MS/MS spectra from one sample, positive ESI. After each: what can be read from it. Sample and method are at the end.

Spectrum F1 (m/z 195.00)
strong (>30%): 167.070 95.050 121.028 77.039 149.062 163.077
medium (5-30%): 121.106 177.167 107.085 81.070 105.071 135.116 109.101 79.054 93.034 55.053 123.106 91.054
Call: Formula: undetermined. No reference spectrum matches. Elutes at 14.8 min.

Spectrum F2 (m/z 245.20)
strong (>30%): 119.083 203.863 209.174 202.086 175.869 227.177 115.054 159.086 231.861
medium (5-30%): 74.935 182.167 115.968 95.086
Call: Likely inorganic or metal-containing ion. A better scan would help confirm this. Elutes at 14.9 min.

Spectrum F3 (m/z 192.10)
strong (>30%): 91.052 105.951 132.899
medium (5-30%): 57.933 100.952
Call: Likely inorganic or metal-containing ion. A better scan would help confirm this. Elutes at 14.9 min.

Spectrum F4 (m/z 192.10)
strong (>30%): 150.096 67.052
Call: Likely inorganic or metal-containing ion. A better scan would help confirm this. Elutes at 15.1 min.

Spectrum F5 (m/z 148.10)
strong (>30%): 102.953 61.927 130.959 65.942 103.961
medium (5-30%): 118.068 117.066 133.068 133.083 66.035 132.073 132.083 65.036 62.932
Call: Likely inorganic or metal-containing ion. Elutes at 15.2 min.

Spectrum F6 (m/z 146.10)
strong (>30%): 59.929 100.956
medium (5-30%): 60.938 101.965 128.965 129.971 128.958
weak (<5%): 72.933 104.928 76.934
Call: Likely inorganic or metal-containing ion. Elutes at 15.2 min.

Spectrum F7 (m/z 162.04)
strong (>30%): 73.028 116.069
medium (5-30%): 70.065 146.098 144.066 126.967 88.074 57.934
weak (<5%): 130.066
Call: Formula: undetermined. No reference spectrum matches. Elutes at 15.2 min.

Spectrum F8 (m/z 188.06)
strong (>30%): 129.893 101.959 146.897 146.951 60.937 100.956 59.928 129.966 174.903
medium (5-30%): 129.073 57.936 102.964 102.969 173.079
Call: Likely inorganic or metal-containing ion. Elutes at 15.3 min.

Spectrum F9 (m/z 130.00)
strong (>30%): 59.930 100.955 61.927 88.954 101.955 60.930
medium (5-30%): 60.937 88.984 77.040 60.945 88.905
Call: Likely inorganic or metal-containing ion. Elutes at 15.3 min.

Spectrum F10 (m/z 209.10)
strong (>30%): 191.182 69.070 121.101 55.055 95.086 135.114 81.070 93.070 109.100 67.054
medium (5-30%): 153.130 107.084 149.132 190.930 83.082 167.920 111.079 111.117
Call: Likely inorganic or metal-containing ion. A better scan would help confirm this. Elutes at 15.3 min.

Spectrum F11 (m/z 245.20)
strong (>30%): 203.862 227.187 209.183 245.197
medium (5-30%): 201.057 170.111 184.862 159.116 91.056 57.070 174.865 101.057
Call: Likely inorganic or metal-containing ion. A better scan would help confirm this. Elutes at 15.3 min.

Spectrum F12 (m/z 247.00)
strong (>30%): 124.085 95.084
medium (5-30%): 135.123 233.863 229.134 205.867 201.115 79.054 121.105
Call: Likely inorganic or metal-containing ion. A better scan would help confirm this. Elutes at 15.3 min.

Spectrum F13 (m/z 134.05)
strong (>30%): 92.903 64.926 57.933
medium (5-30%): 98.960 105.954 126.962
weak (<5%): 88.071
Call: Likely inorganic or metal-containing ion. Elutes at 15.4 min.

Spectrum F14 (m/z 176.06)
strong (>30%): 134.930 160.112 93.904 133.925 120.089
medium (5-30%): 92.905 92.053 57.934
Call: Likely inorganic or metal-containing ion. A better scan would help confirm this. Elutes at 15.4 min.

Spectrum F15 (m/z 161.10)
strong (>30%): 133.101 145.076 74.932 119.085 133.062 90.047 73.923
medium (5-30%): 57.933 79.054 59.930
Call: Formula: undetermined. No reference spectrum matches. Elutes at 15.5 min.

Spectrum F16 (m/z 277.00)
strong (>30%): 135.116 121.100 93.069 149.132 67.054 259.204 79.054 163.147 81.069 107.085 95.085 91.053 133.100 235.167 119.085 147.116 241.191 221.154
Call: Formula: undetermined. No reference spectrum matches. Elutes at 15.5 min.

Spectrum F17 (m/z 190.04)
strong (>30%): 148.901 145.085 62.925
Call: Likely inorganic or metal-containing ion. A better scan would help confirm this. Elutes at 15.6 min.

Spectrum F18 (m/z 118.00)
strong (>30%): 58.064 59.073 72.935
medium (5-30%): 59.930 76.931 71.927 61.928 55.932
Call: Likely inorganic or metal-containing ion. A better scan would help confirm this. Elutes at 15.7 min.

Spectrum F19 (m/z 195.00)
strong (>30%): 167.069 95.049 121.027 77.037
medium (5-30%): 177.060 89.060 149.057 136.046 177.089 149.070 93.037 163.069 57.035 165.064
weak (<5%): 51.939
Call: Formula: undetermined. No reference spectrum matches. Elutes at 15.7 min.

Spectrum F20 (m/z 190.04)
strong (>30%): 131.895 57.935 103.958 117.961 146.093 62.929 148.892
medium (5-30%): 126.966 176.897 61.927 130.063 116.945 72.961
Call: Likely inorganic or metal-containing ion. A better scan would help confirm this. Elutes at 15.7 min.

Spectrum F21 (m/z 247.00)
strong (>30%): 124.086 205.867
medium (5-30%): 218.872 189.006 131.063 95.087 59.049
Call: Likely inorganic or metal-containing ion. A better scan would help confirm this. Elutes at 15.8 min.

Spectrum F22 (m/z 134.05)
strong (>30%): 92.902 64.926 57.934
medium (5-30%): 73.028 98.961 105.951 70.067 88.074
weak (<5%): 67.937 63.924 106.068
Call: Likely inorganic or metal-containing ion. Elutes at 15.8 min.

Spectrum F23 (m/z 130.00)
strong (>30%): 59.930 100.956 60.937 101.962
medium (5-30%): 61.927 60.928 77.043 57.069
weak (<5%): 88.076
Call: Likely inorganic or metal-containing ion. Elutes at 15.8 min.

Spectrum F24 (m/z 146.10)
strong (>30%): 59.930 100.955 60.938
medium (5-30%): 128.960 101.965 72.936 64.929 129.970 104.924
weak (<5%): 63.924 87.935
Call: Likely inorganic or metal-containing ion. Elutes at 15.9 min.

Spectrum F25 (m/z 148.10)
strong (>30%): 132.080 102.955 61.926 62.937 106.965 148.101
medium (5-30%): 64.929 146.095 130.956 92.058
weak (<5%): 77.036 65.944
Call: Likely inorganic or metal-containing ion. Elutes at 15.9 min.

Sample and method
Organism or sample type: Mus musculus
MS platform: ABI Sciex 5600 TripleTOF
Material: serum
Treatment: PCB126
Genotype: wild type
This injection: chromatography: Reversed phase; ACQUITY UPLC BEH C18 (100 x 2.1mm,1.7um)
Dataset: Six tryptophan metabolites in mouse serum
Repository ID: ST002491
